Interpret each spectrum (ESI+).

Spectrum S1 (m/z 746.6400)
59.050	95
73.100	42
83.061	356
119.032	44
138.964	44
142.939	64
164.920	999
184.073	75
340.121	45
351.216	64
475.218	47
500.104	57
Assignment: Fragments with one fitting formula: 83.061 C4H7N2+, 59.050 C3H7O+. No confident formula. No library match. Observed at 7.2 min.

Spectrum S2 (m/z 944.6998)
59.061	16
60.045	20
81.070	28
82.065	20
95.086	22
139.851	16
236.237	292	C16H30N+
237.242	23
252.268	94	C17H34N+
253.273	15
254.248	29
262.253	22
264.268	999	C18H34N+
265.272	163
282.278	104	C18H36NO+
584.574	23
602.586	99	C40H76NO2+
603.596	51
Assignment: A weak lead: Hex2Cer 40:2;O2, C52H97NO13, [M+H]+. Estimated probability 0.67. Observed at 7.3 min.

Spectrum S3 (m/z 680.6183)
57.070	369	C4H9+
59.050	263	C3H7O+
60.045	999	C2H6NO+
69.070	134	C5H9+
72.045	140	C3H6NO+
81.070	406	C6H9+
95.085	395	C7H11+
97.101	133	C7H13+
121.101	147	C9H13+
142.939	662
243.211	232	C18H27+
260.236	450	C18H30N+
261.221	382	C18H29O+
278.247	386	C18H32NO+
439.203	268
495.264	393
662.611	444	C42H80NO4+ (H2O lost)
663.609	135
Assignment: Ion C42H82NO5+, likely [M+H]+ of C42H81NO5; structure open. Estimated probability 0.90. Observed at 7.3 min.

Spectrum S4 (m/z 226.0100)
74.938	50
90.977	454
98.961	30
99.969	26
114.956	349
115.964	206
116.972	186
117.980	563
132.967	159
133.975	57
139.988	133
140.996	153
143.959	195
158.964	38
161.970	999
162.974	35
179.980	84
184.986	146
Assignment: Likely inorganic or metal-containing ion. Estimated probability 0.80. Observed at 7.4 min.

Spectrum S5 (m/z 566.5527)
60.045	424	C2H6NO+
67.055	196	C5H7+
69.070	189	C5H9+
81.070	251	C6H9+
95.086	342	C7H11+
266.284	549	C18H36N+
281.296	197
282.277	830
283.288	188
284.294	856	C18H38NO+
285.299	206
299.303	168
309.326	220
310.309	698	C20H40NO+
311.314	245
327.337	203
548.541	999	C36H70NO2+ (H2O lost)
549.543	367
Assignment: Ion formula probably C36H72NO3+. Estimated probability 0.76. Observed at 7.4 min.

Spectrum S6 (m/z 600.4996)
57.070	99	C4H9+
59.061	221
69.070	91	C5H9+
71.086	130	C5H11+
81.070	213	C6H9+
95.085	188	C7H11+
97.101	95	C7H13+
109.101	193	C8H13+
121.102	154	C9H13+
135.117	196	C10H15+
147.117	301	C11H15+
149.133	137	C11H17+
161.133	325	C12H17+
175.148	164	C13H19+
189.164	100	C14H21+
203.180	101	C15H23+
397.383	999	C29H49+
398.386	290
Assignment: Ion C38H66NO4+, likely [M+NH4]+ of C38H62O4; structure open. A better scan would help confirm this. Estimated probability 0.71. Observed at 7.4 min.

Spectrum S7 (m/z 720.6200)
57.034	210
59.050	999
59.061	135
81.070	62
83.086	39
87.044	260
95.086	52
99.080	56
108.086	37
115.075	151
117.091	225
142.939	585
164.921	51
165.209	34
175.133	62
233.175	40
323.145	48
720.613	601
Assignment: Fragments with one fitting formula: 95.086 C7H11+, 87.044 C4H7O2+, 81.070 C6H9+, 59.061 C2H7N2+, 59.050 C3H7O+, 57.034 C3H5O+. No confident formula. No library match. Observed at 7.4 min.

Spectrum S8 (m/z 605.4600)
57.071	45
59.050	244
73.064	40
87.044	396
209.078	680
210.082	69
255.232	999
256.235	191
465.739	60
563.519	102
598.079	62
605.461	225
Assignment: Fragments with one fitting formula: 87.044 C4H7O2+, 59.050 C3H7O+. No confident formula. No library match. Observed at 7.4 min.

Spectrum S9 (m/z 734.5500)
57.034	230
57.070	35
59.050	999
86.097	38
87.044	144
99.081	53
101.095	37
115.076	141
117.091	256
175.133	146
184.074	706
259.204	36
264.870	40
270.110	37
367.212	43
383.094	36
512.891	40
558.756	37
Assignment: Fragments with one fitting formula: 87.044 C4H7O2+, 59.050 C3H7O+, 57.034 C3H5O+. No confident formula. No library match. Observed at 7.4 min.

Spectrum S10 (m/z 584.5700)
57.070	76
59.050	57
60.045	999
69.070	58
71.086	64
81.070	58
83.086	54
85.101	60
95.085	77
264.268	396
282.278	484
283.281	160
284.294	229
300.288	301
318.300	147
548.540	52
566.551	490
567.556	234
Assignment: Fragments with one fitting formula: 95.085 C7H11+, 85.101 C6H13+, 83.086 C6H11+, 81.070 C6H9+, 71.086 C5H11+, 69.070 C5H9+, 60.045 C2H6NO+, 59.050 C3H7O+, 57.070 C4H9+. No confident formula. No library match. Observed at 7.4 min.

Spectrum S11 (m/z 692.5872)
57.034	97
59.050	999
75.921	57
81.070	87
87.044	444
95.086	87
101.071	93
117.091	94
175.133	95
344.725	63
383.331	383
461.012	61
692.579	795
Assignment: Fragments with one fitting formula: 101.071 C4H9N2O+, 95.086 C7H11+, 87.044 C4H7O2+, 81.070 C6H9+, 59.050 C3H7O+, 57.034 C3H5O+. No confident formula. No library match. Observed at 7.5 min.

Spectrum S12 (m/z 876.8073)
55.055	191	C4H7+
57.034	213	C3H5O+
57.070	336	C4H9+
59.050	651	C3H7O+
67.055	301	C5H7+
69.070	304	C5H9+
71.086	255	C5H11+
81.070	486	C6H9+
83.086	335	C6H11+
95.086	543	C7H11+
97.101	209	C7H13+
109.101	281	C8H13+
117.091	173	C6H13O2+
121.101	175	C9H13+
135.117	167	C10H15+
577.519	999	C37H69O4+
578.525	214
603.536	289	C39H71O4+
Assignment: Ion formula probably C55H106NO6+. Observed at 7.5 min.

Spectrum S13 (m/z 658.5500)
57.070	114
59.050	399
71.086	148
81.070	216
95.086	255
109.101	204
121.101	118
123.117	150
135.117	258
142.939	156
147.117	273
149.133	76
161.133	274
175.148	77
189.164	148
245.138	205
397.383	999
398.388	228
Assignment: Fragments with one fitting formula: 161.133 C12H17+, 149.133 C11H17+, 147.117 C11H15+, 135.117 C10H15+, 123.117 C9H15+, 121.101 C9H13+, 109.101 C8H13+, 95.086 C7H11+, 81.070 C6H9+, 71.086 C5H11+, 59.050 C3H7O+, 57.070 C4H9+. No confident formula. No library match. Observed at 7.5 min.

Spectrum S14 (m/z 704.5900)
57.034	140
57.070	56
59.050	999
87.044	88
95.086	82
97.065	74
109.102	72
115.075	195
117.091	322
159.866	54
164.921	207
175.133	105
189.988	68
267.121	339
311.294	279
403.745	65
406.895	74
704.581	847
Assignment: Fragments with one fitting formula: 109.102 C8H13+, 95.086 C7H11+, 87.044 C4H7O2+, 59.050 C3H7O+, 57.070 C4H9+, 57.034 C3H5O+. No confident formula. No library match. Observed at 7.5 min.

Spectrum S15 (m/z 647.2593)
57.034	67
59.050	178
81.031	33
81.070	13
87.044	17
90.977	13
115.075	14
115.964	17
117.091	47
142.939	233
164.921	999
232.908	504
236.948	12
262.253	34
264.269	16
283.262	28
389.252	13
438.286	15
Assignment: Fragments with one fitting formula: 59.050 C3H7O+, 57.034 C3H5O+. No confident formula. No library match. Observed at 7.5 min.

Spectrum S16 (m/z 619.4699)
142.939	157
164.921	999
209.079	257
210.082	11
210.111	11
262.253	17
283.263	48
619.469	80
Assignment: Ion formula probably C39H64NaO4+. This ion alone may not settle the call. Some main peaks are unassigned, so the spectrum may be mixed. Observed at 7.5 min.

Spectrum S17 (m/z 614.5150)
81.070	696	C6H9+
83.086	131	C6H11+
87.044	562	C4H7O2+
95.086	901	C7H11+
97.101	245	C7H13+
107.086	276	C8H11+
109.101	626	C8H13+
121.102	377	C9H13+
123.117	439	C9H15+
135.117	333	C10H15+
147.117	212	C11H15+
149.132	269	C11H17+
161.132	222	C12H17+
163.149	224	C12H19+
187.097	509	C9H15O4+
203.179	604	C15H23+
411.399	999	C30H51+
412.402	300
Assignment: Ion formula probably C39H68NO4+. Estimated probability 0.76. Observed at 7.5 min.

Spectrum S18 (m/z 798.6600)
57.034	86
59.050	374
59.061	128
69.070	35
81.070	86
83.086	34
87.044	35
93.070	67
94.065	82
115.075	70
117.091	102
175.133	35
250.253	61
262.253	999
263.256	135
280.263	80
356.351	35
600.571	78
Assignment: Fragments with one fitting formula: 94.065 C6H8N+, 93.070 C7H9+, 81.070 C6H9+, 59.061 C2H7N2+, 59.050 C3H7O+, 57.034 C3H5O+. No confident formula. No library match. Observed at 7.5 min.

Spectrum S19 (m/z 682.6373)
57.070	67	C4H9+
59.050	386	C3H7O+
60.045	999	C2H6NO+
67.055	144	C5H7+
69.070	151	C5H9+
81.070	209	C6H9+
83.086	67	C6H11+
87.044	318	C4H7O2+
95.086	203	C7H11+
107.086	66	C8H11+
119.086	64	C9H11+
245.226	100	C18H29+
262.253	567	C18H32N+
280.264	505	C18H34NO+
281.266	99
298.274	215	C18H36NO2+
664.626	365	C42H82NO4+ (H2O lost)
665.626	147
Assignment: Ion C42H84NO5+, likely [M+H]+ of C42H83NO5; structure open. Estimated probability 0.97. Observed at 7.5 min.

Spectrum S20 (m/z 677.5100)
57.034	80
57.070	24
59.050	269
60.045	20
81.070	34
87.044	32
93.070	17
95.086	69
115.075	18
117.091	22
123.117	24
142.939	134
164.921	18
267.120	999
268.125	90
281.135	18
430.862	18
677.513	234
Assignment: Fragments with one fitting formula: 95.086 C7H11+, 59.050 C3H7O+, 57.034 C3H5O+. Formula candidates: C39H69N2O7+ 0.32. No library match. Observed at 7.6 min.

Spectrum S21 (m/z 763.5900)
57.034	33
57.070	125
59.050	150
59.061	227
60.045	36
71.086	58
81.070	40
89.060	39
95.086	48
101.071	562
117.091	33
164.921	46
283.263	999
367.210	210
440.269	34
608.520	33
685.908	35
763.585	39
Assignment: Fragments with one fitting formula: 101.071 C4H9N2O+, 71.086 C5H11+, 59.061 C2H7N2+, 59.050 C3H7O+, 57.070 C4H9+. No confident formula. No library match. Observed at 7.6 min.

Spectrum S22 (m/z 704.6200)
57.034	181	C3H5O+
59.050	999	C3H7O+
60.980	38
87.044	106	C4H7O2+
97.065	66	C6H9O+
108.847	40
115.076	76	C6H11O2+
117.091	162	C6H13O2+
164.921	73
175.133	153	C9H19O3+
275.209	49
311.295	83	C20H39O2+
348.280	45
414.960	56
704.616	392	precursor
Assignment: Likely the lipid Cer 42:1;O4 (C42H83NO5, [M+Na]+). This ion alone may not settle the call. Estimated probability 0.71. Observed at 7.6 min.

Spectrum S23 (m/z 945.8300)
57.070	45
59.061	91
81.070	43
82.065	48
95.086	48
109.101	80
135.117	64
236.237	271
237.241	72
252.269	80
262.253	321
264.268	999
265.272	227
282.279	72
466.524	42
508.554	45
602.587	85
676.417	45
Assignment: Fragments with one fitting formula: 135.117 C10H15+, 109.101 C8H13+, 59.061 C2H7N2+. No confident formula. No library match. Observed at 7.7 min.

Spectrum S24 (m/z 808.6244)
57.070	70	C4H9+
59.050	52	C3H7O+
59.061	67
71.086	164	C5H11+
85.101	63	C6H13+
87.044	42	C4H7O2+
89.060	39
95.086	41	C7H11+
101.071	55
124.901	33
144.889	33
214.986	34
264.269	126	C18H34N+
283.263	999	C18H35O2+
284.266	230
328.792	35
716.636	42	C42H86NO7+ (C3HNaO2 lost)
808.624	146	precursor
Assignment: A weak lead: HexCer 39:1;O3, C45H87NO9, [M+Na]+. This ion alone may not settle the call. Estimated probability 0.59. Observed at 7.7 min.

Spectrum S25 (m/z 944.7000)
67.055	16
81.070	30
82.065	46	C5H8N+
95.086	38
109.101	16
236.238	263	C16H30N+
237.241	32
252.268	111	C17H34N+
254.248	16
262.253	245	C18H32N+
263.256	42
264.268	999	C18H34N+
265.272	164
282.279	106	C18H36NO+
283.283	16
584.572	28
602.588	119	C40H76NO2+
603.591	49
Assignment: A weak lead: Hex2Cer 40:2;O2, C52H97NO13, [M+H]+. Estimated probability 0.67. Observed at 7.7 min.

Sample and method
Source: Homo sapiens
Acquired on: Q Exactive
Extract: ethanol-water (9:1)
Material: feces
Method: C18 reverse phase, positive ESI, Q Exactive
Time: day 3
Tags: SEED, untargeted metabolomics, fecal
Repository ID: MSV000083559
